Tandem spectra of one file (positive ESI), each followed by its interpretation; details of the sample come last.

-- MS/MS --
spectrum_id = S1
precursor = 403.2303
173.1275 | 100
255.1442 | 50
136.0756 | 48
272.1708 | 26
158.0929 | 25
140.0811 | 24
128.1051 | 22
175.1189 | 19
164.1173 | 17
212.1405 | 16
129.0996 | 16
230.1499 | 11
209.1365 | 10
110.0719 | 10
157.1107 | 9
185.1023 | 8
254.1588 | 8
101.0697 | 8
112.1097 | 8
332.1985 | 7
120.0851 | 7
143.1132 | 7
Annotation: Ion formula probably C16H31N6O6+. The call may need more than this one scan. It comes off at 3.4 min.
Assigned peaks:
  272.1708 C11H22N5O3+
  255.1442 C11H19N4O3+
  230.1499 C10H20N3O3+
  209.1365 C9H21O5+
  185.1023 C7H13N4O2+
  175.1189 C6H15N4O2+
  173.1275 C8H17N2O2+
  164.1173 C9H14N3+
  140.0811 C6H10N3O+
  136.0756 C8H10NO+
  101.0697 C4H9N2O+

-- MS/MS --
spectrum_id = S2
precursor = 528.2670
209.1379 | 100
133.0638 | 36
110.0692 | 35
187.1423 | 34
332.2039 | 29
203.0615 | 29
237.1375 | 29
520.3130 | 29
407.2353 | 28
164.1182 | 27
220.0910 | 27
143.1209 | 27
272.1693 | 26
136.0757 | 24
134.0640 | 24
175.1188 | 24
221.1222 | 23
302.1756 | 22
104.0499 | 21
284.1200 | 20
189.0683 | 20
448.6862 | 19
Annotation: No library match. Formula: undetermined. Low-mass fragments fit 136.0757 C8H10NO+, 104.0499 C7H6N+. It comes off at 3.6 min.

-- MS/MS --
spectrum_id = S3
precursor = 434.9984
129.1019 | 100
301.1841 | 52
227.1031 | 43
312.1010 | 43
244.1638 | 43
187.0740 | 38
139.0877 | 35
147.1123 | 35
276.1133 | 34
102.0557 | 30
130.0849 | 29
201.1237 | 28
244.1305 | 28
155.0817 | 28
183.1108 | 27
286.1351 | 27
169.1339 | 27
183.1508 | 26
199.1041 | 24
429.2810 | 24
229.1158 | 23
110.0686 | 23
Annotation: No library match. Formula: undetermined. Low-mass fragments fit 169.1339 C9H17N2O+, 102.0557 C4H8NO2+. It comes off at 3.9 min.

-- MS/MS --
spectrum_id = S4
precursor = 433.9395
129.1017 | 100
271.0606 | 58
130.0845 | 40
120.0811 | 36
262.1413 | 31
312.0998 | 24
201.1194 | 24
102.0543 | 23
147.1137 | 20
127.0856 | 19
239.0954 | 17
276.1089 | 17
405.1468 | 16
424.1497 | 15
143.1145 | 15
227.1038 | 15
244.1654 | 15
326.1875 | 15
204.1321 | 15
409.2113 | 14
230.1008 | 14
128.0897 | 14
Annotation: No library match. Formula: undetermined. Low-mass fragments fit 120.0811 C8H10N+, 102.0543 C4H8NO2+. It comes off at 3.9 min.

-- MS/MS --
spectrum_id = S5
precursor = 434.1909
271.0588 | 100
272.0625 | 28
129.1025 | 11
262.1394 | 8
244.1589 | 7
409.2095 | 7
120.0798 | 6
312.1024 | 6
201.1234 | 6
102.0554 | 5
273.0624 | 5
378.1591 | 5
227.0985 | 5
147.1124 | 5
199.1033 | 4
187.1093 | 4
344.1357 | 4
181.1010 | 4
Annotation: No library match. Formula: undetermined. Low-mass fragments fit 129.1025 C6H13N2O+, 120.0798 C8H10N+, 102.0554 C4H8NO2+. It comes off at 4.0 min.

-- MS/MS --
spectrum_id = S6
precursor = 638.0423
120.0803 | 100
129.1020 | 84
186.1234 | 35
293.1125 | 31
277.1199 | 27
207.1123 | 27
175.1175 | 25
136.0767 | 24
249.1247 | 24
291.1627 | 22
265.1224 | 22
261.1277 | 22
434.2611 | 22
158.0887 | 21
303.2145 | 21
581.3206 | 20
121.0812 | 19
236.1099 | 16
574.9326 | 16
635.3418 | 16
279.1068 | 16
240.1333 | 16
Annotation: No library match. Formula: undetermined. Low-mass fragments fit 120.0803 C8H10N+. It comes off at 4.4 min.

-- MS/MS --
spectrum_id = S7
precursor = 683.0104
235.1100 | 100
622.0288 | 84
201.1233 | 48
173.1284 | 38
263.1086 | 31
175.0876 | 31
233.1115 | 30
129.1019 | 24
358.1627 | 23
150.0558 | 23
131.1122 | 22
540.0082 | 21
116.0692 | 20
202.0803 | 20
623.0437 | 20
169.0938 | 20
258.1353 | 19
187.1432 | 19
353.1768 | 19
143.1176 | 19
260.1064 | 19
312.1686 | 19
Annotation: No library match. Formula: undetermined. Low-mass fragments fit 116.0692 C5H10NO2+. It comes off at 4.5 min.

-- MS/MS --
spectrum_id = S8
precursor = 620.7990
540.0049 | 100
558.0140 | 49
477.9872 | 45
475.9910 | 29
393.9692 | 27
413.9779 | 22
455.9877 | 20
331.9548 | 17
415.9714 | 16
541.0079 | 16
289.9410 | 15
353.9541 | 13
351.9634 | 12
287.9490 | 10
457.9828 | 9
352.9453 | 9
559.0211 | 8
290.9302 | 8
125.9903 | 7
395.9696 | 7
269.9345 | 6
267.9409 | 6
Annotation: Reads as inorganic or metal-containing ion. It comes off at 4.7 min.

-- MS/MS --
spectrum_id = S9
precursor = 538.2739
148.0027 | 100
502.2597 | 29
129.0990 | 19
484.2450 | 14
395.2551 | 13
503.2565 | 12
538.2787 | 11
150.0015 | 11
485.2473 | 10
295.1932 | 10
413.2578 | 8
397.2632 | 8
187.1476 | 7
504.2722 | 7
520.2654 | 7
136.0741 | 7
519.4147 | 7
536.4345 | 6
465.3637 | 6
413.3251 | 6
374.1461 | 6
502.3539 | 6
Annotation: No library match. Ranked ion formulas (unconfirmed): C22H46NNaO10P+ (score 0.18, explains 79%); C28H45NO5PS+ (score 0.09, explains 78%). It comes off at 5.0 min.

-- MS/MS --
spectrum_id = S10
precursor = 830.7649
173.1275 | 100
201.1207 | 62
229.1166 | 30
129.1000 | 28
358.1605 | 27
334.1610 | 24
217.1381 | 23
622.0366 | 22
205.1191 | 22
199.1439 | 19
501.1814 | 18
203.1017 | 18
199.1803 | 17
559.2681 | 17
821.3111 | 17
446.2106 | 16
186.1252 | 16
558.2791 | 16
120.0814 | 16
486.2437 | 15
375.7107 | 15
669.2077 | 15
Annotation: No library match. Formula: undetermined. Low-mass fragments fit 120.0814 C8H10N+. It comes off at 5.4 min.

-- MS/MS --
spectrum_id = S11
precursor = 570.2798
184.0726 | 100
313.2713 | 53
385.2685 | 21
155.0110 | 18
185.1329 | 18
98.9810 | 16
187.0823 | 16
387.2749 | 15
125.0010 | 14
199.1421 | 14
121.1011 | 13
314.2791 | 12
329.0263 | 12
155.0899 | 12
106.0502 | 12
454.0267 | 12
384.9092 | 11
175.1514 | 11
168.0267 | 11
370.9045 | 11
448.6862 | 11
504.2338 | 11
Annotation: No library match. Formula: undetermined. Low-mass fragments fit 121.1011 C9H13+. It comes off at 8.4 min.

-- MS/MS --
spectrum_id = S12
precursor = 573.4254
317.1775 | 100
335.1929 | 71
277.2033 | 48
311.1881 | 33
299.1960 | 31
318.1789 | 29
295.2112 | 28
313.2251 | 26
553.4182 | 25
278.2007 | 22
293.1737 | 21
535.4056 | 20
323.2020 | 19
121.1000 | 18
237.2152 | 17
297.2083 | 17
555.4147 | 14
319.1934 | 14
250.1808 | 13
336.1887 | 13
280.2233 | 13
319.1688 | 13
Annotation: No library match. Formula: undetermined. Precursor loses H2O to 555.4147, HF to 553.4182. It comes off at 10.7 min.

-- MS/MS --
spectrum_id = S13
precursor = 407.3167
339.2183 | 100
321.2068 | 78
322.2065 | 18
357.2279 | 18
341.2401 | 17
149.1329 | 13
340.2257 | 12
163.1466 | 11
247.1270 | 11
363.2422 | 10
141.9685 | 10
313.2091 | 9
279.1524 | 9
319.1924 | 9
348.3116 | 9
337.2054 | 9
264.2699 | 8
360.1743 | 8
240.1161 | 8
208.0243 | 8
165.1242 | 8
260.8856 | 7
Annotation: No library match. Formula: undetermined. Low-mass fragments fit 149.1329 C11H17+. It comes off at 11.9 min.

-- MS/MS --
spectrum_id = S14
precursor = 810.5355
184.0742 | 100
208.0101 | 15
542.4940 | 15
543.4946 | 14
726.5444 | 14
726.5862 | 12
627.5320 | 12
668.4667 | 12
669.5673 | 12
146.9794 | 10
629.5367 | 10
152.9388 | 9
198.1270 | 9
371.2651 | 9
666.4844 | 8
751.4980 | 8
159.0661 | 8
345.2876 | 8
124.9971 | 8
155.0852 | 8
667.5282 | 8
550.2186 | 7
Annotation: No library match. Formula: undetermined. Low-mass fragments fit 155.0852 C12H11+. It comes off at 12.6 min.

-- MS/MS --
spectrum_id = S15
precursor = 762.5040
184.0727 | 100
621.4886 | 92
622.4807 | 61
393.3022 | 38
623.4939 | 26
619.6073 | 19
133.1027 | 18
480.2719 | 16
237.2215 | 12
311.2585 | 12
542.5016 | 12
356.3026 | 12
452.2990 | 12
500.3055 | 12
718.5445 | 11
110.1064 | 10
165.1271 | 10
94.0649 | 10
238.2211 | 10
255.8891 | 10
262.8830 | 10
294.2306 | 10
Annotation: Ion formula probably C43H73NO8P+. Class: Glycerophospholipids. It comes off at 12.8 min.
Assigned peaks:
  621.4886 C41H65O4+
  500.3055 C30H45O4P+•
  480.2719 C22H43NO8P+
  393.3022 C27H39NO+•
  311.2585 C19H35O3+
  237.2215 C16H29O+
  184.0727 C5H15NO4P+
  165.1271 C11H17O+
  94.0649 C6H8N+

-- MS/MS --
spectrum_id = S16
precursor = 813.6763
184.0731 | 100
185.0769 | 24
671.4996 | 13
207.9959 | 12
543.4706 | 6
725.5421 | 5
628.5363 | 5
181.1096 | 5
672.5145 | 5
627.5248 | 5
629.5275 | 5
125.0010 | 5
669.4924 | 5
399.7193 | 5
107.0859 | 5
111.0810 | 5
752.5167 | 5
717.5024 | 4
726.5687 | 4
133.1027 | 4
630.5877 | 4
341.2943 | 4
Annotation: A weak lead: SM 42:2;O2, C47H93N2O6P, [M+H]+. This ion alone may not settle the call. It comes off at 12.8 min.
Assigned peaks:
  629.5275 C37H74O5P+
  184.0731 C5H15NO4P+
  111.0810 C7H11O+
  107.0859 C8H11+

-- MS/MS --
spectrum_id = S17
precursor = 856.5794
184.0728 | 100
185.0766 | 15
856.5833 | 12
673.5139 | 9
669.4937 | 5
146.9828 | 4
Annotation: Ion C50H83NO8P+, likely [M+H]+ of C50H82NO8P; structure open. Class: Glycerophospholipids. It comes off at 13.0 min.
Assigned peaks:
  856.5833 C50H83NO8P+ (precursor)
  184.0728 C5H15NO4P+
  146.9828 C4H4O4P+

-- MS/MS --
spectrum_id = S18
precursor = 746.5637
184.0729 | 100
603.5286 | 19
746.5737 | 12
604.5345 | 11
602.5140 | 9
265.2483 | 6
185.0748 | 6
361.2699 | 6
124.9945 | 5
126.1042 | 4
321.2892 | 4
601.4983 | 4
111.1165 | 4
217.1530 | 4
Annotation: Ion C41H81NO8P+, likely [M+H]+ of C41H80NO8P; structure open. Class: Glycerophospholipids. It comes off at 13.6 min.
Assigned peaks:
  746.5737 C41H81NO8P+ (precursor)
  602.5140 C38H68NO4+
  361.2699 C23H37O3+
  184.0729 C5H15NO4P+
  111.1165 C8H15+

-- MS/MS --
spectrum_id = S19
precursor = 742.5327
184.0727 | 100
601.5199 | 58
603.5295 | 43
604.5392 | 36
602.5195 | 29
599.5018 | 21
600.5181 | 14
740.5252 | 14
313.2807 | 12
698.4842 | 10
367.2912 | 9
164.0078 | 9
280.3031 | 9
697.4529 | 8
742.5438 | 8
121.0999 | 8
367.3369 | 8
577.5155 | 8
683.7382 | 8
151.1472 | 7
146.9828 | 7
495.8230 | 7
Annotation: Ion formula probably C39H78NNaO8P+. Class: Glycerophospholipids. This ion alone may not settle the call. It comes off at 13.6 min.
Assigned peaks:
  604.5392 C35H75NO4P+
  603.5295 C37H72NaO4+
  367.3369 C27H43+
  164.0078 C2H8NNaO4P+
  151.1472 C11H19+
  146.9828 C4H4O4P+
  121.0999 C9H13+

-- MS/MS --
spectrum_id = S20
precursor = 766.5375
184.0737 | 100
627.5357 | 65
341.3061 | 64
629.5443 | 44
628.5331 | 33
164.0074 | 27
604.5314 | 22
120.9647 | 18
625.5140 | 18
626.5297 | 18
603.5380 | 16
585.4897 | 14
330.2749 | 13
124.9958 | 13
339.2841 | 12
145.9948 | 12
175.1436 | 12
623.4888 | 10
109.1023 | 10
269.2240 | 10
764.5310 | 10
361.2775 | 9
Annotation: Ion formula probably C43H77NO8P+. Class: Glycerophospholipids. It comes off at 13.9 min.
Assigned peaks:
  627.5357 C41H71O4+
  269.2240 C20H29+

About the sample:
Organism: Mus musculus
Acquired on: maXis
Study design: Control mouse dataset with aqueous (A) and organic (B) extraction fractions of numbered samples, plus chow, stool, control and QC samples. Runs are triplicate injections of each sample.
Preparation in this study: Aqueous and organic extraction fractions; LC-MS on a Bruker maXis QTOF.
Extract: aqueous
Title: Mouse dataset
